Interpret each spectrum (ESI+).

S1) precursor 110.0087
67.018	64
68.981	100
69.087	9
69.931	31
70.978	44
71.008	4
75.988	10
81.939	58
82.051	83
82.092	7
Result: Reads as inorganic or metal-containing ion. A better scan would help confirm this. (p = 0.78). Observed at 401 s.

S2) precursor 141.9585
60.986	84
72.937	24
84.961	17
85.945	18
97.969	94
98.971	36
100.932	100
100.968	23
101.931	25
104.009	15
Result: Reads as inorganic or metal-containing ion. (p = 0.80). Observed at 404 s.

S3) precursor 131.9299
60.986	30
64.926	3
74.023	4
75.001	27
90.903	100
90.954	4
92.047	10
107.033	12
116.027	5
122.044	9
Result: Reads as inorganic or metal-containing ion. (p = 0.80). Observed at 404 s.

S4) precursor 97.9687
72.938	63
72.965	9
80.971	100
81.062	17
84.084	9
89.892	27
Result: Reads as inorganic or metal-containing ion. (p = 0.80). Observed at 406 s.

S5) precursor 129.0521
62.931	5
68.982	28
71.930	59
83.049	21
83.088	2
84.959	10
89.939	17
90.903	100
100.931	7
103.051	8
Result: Reads as inorganic or metal-containing ion. A better scan would help confirm this. (p = 0.78). Observed at 407 s.

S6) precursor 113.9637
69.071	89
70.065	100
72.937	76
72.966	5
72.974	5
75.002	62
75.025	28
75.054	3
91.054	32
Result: Reads as inorganic or metal-containing ion. A better scan would help confirm this. (p = 0.75). Observed at 407 s.

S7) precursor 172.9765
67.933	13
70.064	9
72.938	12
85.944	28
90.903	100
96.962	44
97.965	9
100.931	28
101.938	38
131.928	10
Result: Reads as inorganic or metal-containing ion. (p = 0.80). Observed at 412 s.

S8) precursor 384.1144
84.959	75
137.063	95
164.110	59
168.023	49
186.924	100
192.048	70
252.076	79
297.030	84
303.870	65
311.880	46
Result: Tentative composition C14H18N5O8+. Some main peaks are unassigned, so the spectrum may be mixed. Observed at 412 s.

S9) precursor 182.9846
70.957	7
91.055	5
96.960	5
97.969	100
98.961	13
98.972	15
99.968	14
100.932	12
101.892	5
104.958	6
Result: Reads as inorganic or metal-containing ion. (p = 0.80). Observed at 415 s.

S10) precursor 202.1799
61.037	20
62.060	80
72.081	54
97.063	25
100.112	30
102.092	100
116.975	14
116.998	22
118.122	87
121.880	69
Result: C11H24NO2+; most likely C11H23NO2 as [M+H]+. No structure assigned. (p = 0.72). Observed at 418 s.
Annotated peaks: 118.122 = C6H16NO+ | 102.092 = C5H12NO+ | 100.112 = C6H14N+ | 72.081 = C4H10N+ | 62.060 = C2H8NO+
Possible structures for C11H23NO2 [M+H]+ (probability): 4-Hydroxy-1-(2-hydroxyethyl)-2,2,6,6-tetramethylpiperidine, CC1(C)CC(O)CC(C)(C)N1CCO, p=0.18 | N-(2-hydroxyethyl)nonanamide, CCCCCCCCC(=O)NCCO, p=0.06 | 1-(methoxymethyl)-2,2,6,6-tetramethylpiperidin-4-ol, COCN1C(C)(C)CC(O)CC1(C)C, p=0.06 | other, p=0.70

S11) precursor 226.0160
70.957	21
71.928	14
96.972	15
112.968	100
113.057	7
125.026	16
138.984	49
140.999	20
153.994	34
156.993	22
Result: Reads as inorganic or metal-containing ion. (p = 0.80). Observed at 420 s.

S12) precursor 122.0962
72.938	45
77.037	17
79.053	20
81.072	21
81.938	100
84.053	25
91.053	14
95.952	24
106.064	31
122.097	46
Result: Tentative composition C8H12N+. Some main peaks are unassigned, so the spectrum may be mixed. Observed at 426 s.

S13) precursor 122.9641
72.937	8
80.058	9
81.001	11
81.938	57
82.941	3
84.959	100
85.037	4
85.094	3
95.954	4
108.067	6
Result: Reads as inorganic or metal-containing ion. (p = 0.80). Observed at 426 s.

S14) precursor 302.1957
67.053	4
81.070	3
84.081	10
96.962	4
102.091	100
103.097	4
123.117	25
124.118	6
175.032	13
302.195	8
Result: [M+H]+ of C15H27NO5; best candidate, uncertain: CC1(C)CC(OC(=O)CCC(=O)O)CC(C)(C)N1CCO. (p = 0.62). Observed at 428 s.
Annotated peaks: 302.195 = C15H28NO5+ (precursor) | 123.117 = C9H15+ | 102.091 = C5H12NO+ | 84.081 = C5H10N+
Possible structures for C15H27NO5 [M+H]+ (probability): CC1(C)CC(OC(=O)CCC(=O)O)CC(C)(C)N1CCO, p=0.62 | CC1(C)CC(O)CC(C)(C)N1CCOC(=O)CCC(=O)O, p=0.05 | CCON1C(C)(C)CC(OC(=O)CCC(=O)O)CC1(C)C, p=0.04 | CC(O)N1C(C)(C)CC(OC(=O)CCC(=O)O)CC1(C)C, p=0.03 | other, p=0.26

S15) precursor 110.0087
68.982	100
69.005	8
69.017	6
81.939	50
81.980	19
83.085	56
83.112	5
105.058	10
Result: Reads as inorganic or metal-containing ion. (p = 0.80). Observed at 431 s.

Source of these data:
Species: Homo sapiens
Mass spectrometer: 6540 Q-TOF LC/MS
Treatment: IL-12/IL-18 plus anti-CD3/CD28
Time: 16 h
Material: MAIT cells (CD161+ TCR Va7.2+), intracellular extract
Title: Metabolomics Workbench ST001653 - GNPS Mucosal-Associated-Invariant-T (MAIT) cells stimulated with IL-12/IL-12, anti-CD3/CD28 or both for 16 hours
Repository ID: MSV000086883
